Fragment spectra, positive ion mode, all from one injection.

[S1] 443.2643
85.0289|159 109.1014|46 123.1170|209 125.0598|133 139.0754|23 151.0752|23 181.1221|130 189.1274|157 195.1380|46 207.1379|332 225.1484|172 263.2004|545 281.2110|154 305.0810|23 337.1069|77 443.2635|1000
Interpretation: Best ion formula, uncertain: C23H39O8+. Estimated probability 0.86. RT = 250 s.
Peak formulas, by exact mass: 443.2635 C23H39O8+ precursor | 281.2110 C17H29O3+ | 263.2004 C17H27O2+ | 225.1484 C13H21O3+ | 207.1379 C13H19O2+ | 195.1380 C12H19O2+ | 189.1274 C13H17O+ | 181.1221 C11H17O2+ | 151.0752 C9H11O2+ | 139.0754 C8H11O2+ | 125.0598 C7H9O2+ | 123.1170 C9H15+ | 109.1014 C8H13+ | 85.0289 C4H5O2+

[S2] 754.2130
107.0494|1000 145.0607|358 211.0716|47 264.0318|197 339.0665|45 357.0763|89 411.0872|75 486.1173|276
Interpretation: Fragments with one fitting formula: 145.0607 C5H9N2O3+, 107.0494 C7H7O+. RT = 251 s

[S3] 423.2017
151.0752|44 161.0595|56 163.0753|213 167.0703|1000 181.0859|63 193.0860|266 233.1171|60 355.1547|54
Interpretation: [M+H]+ of C22H30O8; best candidate, uncertain: 5,5'-Dimethoxysecoisolariciresinol, COc1cc(CC(CO)C(CO)Cc2cc(OC)c(O)c(OC)c2)cc(OC)c1O. Estimated probability 0.56. RT = 258 s.
Peak formulas, by exact mass: 355.1547 C21H23O5+ (loss of CH8O3) | 233.1171 C14H17O3+ | 193.0860 C11H13O3+ | 181.0859 C10H13O3+ | 167.0703 C9H11O3+ | 163.0753 C10H11O2+ | 161.0595 C10H9O2+ | 151.0752 C9H11O2+
Ranked candidates for C22H30O8 [M+H]+: 0.56 5,5'-Dimethoxysecoisolariciresinol, COc1cc(CC(CO)C(CO)Cc2cc(OC)c(O)c(OC)c2)cc(OC)c1O | 0.04 COc1cc(CC(O)C(O)CC(O)CCc2cc(OC)c(O)c(OC)c2)ccc1O | 0.40 something else

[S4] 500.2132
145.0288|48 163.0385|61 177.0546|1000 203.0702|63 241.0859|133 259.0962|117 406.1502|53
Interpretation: Ion C23H34NO11+, likely [M+NH4]+ of C23H30O11; structure open. Estimated probability 0.77. RT = 263 s.
Peak formulas, by exact mass: 406.1502 C20H24NO8+ (loss of C3H10O3) | 259.0962 C15H15O4+ | 241.0859 C15H13O3+ | 203.0702 C12H11O3+ | 177.0546 C10H9O3+ | 163.0385 C9H7O3+ | 145.0288 C9H5O2+

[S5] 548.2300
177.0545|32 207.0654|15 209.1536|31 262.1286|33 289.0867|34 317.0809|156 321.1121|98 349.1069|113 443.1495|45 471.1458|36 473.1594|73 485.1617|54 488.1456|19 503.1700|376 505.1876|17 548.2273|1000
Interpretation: Formula candidates: C31H34NO8+, score 0.21. RT = 269 s

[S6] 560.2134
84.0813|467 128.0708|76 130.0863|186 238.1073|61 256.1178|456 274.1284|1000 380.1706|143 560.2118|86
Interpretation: Best ion formula, uncertain: C26H35NNaO11+. This scan alone may not settle the call. Estimated probability 0.65. RT = 270 s.
Peak formulas, by exact mass: 560.2118 C26H35NNaO11+ precursor | 380.1706 C19H26NO7+ | 274.1284 C12H20NO6+ | 256.1178 C12H18NO5+ | 238.1073 C12H16NO4+ | 130.0863 C6H12NO2+ | 128.0708 C6H10NO2+ | 84.0813 C5H10N+

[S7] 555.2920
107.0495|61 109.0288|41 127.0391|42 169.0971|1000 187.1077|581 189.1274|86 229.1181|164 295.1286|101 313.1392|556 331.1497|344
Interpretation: Ion C27H43N2O10+, likely [M+H]+ of C27H42N2O10; structure open. Estimated probability 0.75. RT = 276 s.
Peak formulas, by exact mass: 331.1497 C14H23N2O7+ | 313.1392 C14H21N2O6+ | 295.1286 C14H19N2O5+ | 229.1181 C10H17N2O4+ | 189.1274 C13H17O+ | 187.1077 C8H15N2O3+ | 169.0971 C8H13N2O2+ | 127.0391 C6H7O3+ | 109.0288 C6H5O2+ | 107.0495 C7H7O+

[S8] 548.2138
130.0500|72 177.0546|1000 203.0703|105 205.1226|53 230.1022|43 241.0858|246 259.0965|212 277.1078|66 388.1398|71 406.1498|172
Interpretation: Ion C27H34NO11+, likely [M+H]+ of C27H33NO11; structure open. Estimated probability 0.81. RT = 277 s.
Peak formulas, by exact mass: 406.1498 C20H24NO8+ | 388.1398 C20H22NO7+ | 277.1078 C15H17O5+ | 259.0965 C15H15O4+ | 241.0858 C15H13O3+ | 230.1022 C10H16NO5+ | 205.1226 C13H17O2+ | 203.0703 C12H11O3+ | 177.0546 C10H9O3+ | 130.0500 C5H8NO3+

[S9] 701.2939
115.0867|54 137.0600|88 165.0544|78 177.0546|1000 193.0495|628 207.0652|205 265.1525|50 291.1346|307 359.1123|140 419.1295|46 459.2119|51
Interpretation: Fragments with one fitting formula: 115.0867 C5H11N2O+. Formula candidates: C42H39F2N4O4+, score 0.38. RT = 284 s

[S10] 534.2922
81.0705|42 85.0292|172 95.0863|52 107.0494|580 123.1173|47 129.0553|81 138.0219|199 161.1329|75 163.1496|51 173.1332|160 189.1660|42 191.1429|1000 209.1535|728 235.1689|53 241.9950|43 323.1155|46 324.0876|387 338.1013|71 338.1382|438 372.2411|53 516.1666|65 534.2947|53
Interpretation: Ion C25H44NO11+, likely [M+NH4]+ of C25H40O11; structure open. Estimated probability 0.86. RT = 285 s.
Peak formulas, by exact mass: 534.2947 C25H44NO11+ precursor | 235.1689 C15H23O2+ | 209.1535 C13H21O2+ | 191.1429 C13H19O+ | 173.1332 C13H17+ | 161.1329 C12H17+ | 129.0553 C6H9O3+ | 123.1173 C9H15+ | 107.0494 C7H7O+ | 95.0863 C7H11+ | 85.0292 C4H5O2+ | 81.0705 C6H9+
Ranked candidates for C25H40O11 [M+NH4]+: 0.32 Gusanlungionoside A, CC1=CC(=O)CC(C)(C)C1C=CC(C)OC1OC(CO)C(O)C(O)C1OC1OC(C)C(O)C(O)C1O | 0.19 Eriojaposide B, CC1=CC(=O)CC(C)(C)C1C=CC(C)OC1OC(COC2OC(C)C(O)C(O)C2O)C(O)C(O)C1O | 0.49 something else

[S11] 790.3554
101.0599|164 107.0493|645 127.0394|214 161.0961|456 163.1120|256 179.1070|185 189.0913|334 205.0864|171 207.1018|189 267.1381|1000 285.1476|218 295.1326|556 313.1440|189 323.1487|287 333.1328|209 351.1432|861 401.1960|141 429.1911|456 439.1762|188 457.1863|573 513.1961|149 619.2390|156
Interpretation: Fragments with one fitting formula: 163.1120 C11H15O+, 127.0394 C6H7O3+, 107.0493 C7H7O+, 101.0599 C5H9O2+. RT = 285 s

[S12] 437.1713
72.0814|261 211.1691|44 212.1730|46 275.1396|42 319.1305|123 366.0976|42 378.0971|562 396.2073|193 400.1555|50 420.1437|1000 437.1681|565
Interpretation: Precursor loses NH3 to 420.1437, C3H9N to 378.0971. Formula candidates: C24H25N2O6+, score 0.77; C19H30N2NaO6S+, score 0.13; C22H27ClN4NaO2+, score 0.10. Assuming C24H25N2O6+: fragment formulas: 420.1437 C24H22NO6+, 378.0971 C21H16NO6+, 366.0976 C20H16NO6+, 319.1305 C16H19N2O5+, 275.1396 C15H19N2O3+, 72.0814 C4H10N+. RT = 286 s

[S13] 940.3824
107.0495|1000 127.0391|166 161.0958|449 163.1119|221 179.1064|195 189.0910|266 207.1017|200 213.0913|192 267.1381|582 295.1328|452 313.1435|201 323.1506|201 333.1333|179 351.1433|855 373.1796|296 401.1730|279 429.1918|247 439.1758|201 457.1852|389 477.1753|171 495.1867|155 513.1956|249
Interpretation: Fragments with one fitting formula: 163.1119 C11H15O+, 127.0391 C6H7O3+, 107.0495 C7H7O+. RT = 288 s

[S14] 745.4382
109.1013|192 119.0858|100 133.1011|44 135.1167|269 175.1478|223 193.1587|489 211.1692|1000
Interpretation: Best ion formula, uncertain: C38H65O14+. Estimated probability 0.88. RT = 288 s.
Peak formulas, by exact mass: 211.1692 C13H23O2+ | 193.1587 C13H21O+ | 175.1478 C13H19+ | 135.1167 C10H15+ | 133.1011 C10H13+ | 119.0858 C9H11+ | 109.1013 C8H13+
Ranked candidates for C19H32O7 [2M+H]+: 0.14 CC1=CC(=O)CC(C)(C)C1CCC(C)OC1OC(CO)C(O)C(O)C1O | 0.86 something else

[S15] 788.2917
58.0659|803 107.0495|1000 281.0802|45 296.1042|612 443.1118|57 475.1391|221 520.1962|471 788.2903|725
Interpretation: Fragments with one fitting formula: 107.0495 C7H7O+, 58.0659 C3H8N+. RT = 289 s

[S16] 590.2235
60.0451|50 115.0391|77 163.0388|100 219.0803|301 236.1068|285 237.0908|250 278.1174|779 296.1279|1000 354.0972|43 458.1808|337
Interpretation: Best ion formula, uncertain: C29H36NO12+. Estimated probability 0.58. RT = 290 s.
Peak formulas, by exact mass: 458.1808 C24H28NO8+ | 354.0972 C19H16NO6+ | 296.1279 C18H18NO3+ | 278.1174 C18H16NO2+ | 237.0908 C16H13O2+ | 236.1068 C16H14NO+ | 219.0803 C16H11O+ | 163.0388 C9H7O3+ | 115.0391 C5H7O3+ | 60.0451 C2H6NO+

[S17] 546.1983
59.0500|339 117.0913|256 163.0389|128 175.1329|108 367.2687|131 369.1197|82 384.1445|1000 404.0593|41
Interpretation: Best ion formula, uncertain: C27H32NO11+. Another ion of the same compound would help confirm this. Estimated probability 0.51. RT = 292 s.
Peak formulas, by exact mass: 384.1445 C21H22NO6+ | 369.1197 C17H21O9+ | 175.1329 C9H19O3+ | 163.0389 C9H7O3+ | 117.0913 C6H13O2+ | 59.0500 C3H7O+

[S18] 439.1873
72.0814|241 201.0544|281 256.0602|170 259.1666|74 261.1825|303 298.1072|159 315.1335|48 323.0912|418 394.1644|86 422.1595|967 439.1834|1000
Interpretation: Ion C24H27N2O6+, likely [M+H]+ of C24H26N2O6; structure open. Estimated probability 0.82. RT = 301 s.
Peak formulas, by exact mass: 439.1834 C24H27N2O6+ precursor | 422.1595 C24H24NO6+ (loss of NH3) | 394.1644 C23H24NO5+ (loss of CH3NO) | 323.0912 C19H15O5+ | 315.1335 C17H19N2O4+ | 298.1072 C17H16NO4+ | 256.0602 C14H10NO4+ | 201.0544 C12H9O3+ | 72.0814 C4H10N+

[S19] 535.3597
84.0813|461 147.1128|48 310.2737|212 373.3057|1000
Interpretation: Best ion formula, uncertain: C26H51N2O9+. Another ion of the same compound would help confirm this. Estimated probability 0.60. RT = 301 s.
Peak formulas, by exact mass: 373.3057 C20H41N2O4+ | 310.2737 C19H36NO2+ | 147.1128 C6H15N2O2+ | 84.0813 C5H10N+

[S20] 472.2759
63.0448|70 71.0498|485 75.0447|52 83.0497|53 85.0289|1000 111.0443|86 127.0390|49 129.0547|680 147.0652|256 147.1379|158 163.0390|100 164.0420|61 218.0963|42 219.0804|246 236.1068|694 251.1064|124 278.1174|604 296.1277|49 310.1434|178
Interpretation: Best ion formula, uncertain: C20H42NO11+. Estimated probability 0.70. RT = 301 s.
Peak formulas, by exact mass: 251.1064 C17H15O2+ | 236.1068 C16H14NO+ | 219.0804 C16H11O+ | 218.0963 C16H12N+ | 163.0390 C9H7O3+ | 147.1379 C8H19O2+ | 147.0652 C6H11O4+ | 129.0547 C6H9O3+ | 127.0390 C6H7O3+ | 111.0443 C6H7O2+ | 85.0289 C4H5O2+ | 83.0497 C5H7O+ | 75.0447 C3H7O2+ | 71.0498 C4H7O+ | 63.0448 C2H7O2+

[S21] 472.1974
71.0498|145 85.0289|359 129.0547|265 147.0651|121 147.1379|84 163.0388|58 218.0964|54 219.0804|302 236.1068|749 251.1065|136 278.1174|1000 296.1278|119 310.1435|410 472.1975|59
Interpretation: Ion C25H30NO8+, likely [M+H]+ of C25H29NO8; structure open. This scan alone may not settle the call. Estimated probability 0.86. RT = 302 s.
Peak formulas, by exact mass: 472.1975 C25H30NO8+ precursor | 310.1435 C19H20NO3+ | 296.1278 C18H18NO3+ | 278.1174 C18H16NO2+ | 251.1065 C17H15O2+ | 236.1068 C16H14NO+ | 219.0804 C16H11O+ | 218.0964 C16H12N+ | 163.0388 C9H7O3+ | 147.1379 C8H19O2+ | 147.0651 C6H11O4+ | 129.0547 C6H9O3+ | 85.0289 C4H5O2+ | 71.0498 C4H7O+

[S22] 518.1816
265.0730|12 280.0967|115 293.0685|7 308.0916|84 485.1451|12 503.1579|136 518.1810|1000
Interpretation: Formula candidates: C29H28NO8+, score 0.52. Top candidate: [M+H]+ of C29H27NO8. Assuming C29H28NO8+: main product ions: 308.0916 C18H14NO4+, 280.0967 C17H14NO3+. RT = 303 s

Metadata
Source: Nandina domestica
Mass spectrometer: Orbitrap Fusion
Material: leaf
Setting: botanical garden, adult live plants
Title: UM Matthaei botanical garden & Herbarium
